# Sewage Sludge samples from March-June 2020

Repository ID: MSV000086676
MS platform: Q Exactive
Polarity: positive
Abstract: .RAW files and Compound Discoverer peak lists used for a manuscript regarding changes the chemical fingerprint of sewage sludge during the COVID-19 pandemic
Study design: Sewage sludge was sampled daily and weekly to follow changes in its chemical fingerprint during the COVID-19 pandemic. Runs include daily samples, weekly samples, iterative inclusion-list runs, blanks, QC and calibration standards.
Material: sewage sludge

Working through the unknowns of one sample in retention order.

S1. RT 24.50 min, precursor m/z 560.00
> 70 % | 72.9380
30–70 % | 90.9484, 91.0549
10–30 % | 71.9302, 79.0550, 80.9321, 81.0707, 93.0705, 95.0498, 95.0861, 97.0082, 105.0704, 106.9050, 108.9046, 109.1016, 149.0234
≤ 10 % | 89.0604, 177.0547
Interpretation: Likely inorganic or metal-containing ion. A better scan would help confirm this.

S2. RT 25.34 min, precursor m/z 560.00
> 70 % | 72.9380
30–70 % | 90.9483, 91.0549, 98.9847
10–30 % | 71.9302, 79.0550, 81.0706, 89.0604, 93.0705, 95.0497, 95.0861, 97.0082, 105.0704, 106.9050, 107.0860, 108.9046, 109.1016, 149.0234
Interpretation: Likely inorganic or metal-containing ion. A better scan would help confirm this.

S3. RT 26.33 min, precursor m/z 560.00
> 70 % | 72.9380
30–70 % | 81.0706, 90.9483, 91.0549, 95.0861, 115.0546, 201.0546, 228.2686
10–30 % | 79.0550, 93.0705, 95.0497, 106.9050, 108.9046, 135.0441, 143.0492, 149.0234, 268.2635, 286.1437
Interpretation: Likely inorganic or metal-containing ion. A better scan would help confirm this.
